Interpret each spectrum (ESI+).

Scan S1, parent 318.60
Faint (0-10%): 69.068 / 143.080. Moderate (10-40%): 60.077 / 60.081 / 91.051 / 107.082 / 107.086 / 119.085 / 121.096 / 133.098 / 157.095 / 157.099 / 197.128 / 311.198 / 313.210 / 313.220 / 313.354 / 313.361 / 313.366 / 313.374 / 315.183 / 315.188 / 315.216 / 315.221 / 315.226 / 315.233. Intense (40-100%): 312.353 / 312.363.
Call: Small ions: 107.082 C3H11N2O2+, 60.081 C3H10N+. No confident formula. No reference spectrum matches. Retention 31.8 min.

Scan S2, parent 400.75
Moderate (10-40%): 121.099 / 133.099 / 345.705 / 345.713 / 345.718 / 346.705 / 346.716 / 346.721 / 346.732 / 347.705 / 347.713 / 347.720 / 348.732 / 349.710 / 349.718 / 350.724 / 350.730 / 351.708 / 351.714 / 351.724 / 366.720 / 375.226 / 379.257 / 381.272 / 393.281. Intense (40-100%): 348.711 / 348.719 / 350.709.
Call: Likely inorganic or metal-containing ion. Confidence 0.65. Retention 31.8 min.

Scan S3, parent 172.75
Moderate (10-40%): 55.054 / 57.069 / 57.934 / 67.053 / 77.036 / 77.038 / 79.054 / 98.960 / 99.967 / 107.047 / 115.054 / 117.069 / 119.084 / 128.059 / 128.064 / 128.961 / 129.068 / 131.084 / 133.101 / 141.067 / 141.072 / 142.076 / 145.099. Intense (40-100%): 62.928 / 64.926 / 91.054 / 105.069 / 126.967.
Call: No confident formula. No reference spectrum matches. Retention 31.9 min.

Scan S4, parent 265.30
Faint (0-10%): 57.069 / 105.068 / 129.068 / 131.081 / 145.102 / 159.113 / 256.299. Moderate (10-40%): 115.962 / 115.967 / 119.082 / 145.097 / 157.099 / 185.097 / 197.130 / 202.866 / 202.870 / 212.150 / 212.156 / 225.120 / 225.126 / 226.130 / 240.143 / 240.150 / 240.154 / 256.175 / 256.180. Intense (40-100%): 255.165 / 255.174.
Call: No confident formula. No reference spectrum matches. Retention 31.8 min.

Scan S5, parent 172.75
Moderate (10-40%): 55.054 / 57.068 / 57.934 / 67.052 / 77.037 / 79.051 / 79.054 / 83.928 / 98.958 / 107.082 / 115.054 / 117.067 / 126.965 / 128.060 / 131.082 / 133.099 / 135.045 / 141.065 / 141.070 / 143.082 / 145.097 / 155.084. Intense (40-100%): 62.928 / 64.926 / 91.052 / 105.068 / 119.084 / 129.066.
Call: No confident formula. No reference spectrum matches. Retention 31.9 min.

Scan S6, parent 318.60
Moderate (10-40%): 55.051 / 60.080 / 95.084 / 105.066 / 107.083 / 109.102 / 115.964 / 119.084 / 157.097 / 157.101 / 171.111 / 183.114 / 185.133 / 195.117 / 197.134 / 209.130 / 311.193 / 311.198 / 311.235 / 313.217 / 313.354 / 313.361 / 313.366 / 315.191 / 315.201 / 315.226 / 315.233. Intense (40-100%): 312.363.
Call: Small ions: 105.066 C3H9N2O2+. No confident formula. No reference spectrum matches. Retention 31.8 min.

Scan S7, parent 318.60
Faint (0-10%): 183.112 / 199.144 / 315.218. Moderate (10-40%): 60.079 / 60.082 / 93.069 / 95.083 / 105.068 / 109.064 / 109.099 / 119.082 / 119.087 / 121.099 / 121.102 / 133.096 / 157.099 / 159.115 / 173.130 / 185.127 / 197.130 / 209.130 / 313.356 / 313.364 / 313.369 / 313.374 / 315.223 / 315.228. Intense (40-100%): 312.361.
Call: No confident formula. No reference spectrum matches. Retention 31.8 min.

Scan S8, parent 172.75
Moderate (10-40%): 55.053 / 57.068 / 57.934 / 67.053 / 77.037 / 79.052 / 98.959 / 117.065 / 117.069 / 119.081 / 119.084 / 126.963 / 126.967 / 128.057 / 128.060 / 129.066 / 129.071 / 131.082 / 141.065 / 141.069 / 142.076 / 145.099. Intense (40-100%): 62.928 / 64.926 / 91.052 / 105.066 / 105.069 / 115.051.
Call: No confident formula. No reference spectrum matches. Retention 31.8 min.

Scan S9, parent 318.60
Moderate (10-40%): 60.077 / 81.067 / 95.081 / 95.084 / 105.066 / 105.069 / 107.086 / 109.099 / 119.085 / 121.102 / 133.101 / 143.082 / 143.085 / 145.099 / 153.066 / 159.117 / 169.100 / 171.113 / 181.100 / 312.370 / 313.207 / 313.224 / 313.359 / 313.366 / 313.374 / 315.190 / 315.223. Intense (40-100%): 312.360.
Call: Small ions: 105.066 C3H9N2O2+. No confident formula. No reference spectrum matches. Retention 31.9 min.

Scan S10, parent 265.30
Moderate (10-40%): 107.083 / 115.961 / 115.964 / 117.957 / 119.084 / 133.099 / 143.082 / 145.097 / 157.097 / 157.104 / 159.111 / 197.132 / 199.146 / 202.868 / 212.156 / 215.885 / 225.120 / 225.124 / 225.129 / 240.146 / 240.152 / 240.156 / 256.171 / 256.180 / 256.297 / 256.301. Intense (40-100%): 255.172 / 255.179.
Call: No confident formula. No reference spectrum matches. Retention 31.8 min.

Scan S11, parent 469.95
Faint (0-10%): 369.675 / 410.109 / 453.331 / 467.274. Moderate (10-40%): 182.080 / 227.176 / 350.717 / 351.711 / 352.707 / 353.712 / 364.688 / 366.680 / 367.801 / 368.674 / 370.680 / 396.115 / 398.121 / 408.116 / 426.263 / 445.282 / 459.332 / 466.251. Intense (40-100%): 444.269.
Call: Likely inorganic or metal-containing ion. This scan alone may not settle the call. Confidence 0.78. Retention 31.8 min.

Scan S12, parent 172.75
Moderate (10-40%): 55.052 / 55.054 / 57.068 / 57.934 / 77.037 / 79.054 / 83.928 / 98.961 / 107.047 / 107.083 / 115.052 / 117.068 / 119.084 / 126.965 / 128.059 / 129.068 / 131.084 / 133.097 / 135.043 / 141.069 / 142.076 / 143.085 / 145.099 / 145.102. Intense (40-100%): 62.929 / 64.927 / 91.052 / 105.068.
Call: No confident formula. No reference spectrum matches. Retention 31.9 min.

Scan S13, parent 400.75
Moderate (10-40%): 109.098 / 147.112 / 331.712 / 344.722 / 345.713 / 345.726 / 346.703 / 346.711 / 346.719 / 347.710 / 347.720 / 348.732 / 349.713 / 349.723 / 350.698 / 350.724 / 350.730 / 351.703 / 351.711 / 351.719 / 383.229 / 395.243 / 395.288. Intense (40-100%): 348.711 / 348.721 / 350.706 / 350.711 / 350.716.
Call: Likely inorganic or metal-containing ion. This scan alone may not settle the call. Confidence 0.78. Retention 31.8 min.

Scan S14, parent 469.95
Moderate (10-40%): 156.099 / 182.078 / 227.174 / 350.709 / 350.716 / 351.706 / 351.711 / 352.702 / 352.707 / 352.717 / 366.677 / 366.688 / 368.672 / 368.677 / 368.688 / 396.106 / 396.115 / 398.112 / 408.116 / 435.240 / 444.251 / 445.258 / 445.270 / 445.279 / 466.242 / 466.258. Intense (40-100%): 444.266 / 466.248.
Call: Likely inorganic or metal-containing ion. This scan alone may not settle the call. Confidence 0.78. Retention 31.8 min.

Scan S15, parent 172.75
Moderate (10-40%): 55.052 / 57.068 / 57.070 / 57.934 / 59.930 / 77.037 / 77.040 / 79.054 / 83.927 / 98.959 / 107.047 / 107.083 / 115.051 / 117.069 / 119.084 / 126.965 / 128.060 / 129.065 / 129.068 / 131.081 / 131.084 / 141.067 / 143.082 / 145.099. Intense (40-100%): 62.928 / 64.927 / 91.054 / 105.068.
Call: No confident formula. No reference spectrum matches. Retention 31.8 min.

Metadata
Species named by the depositors: Water
Sample: material: river water passive sampler extract; method: in-house method, reversed-phase LC-HRMS
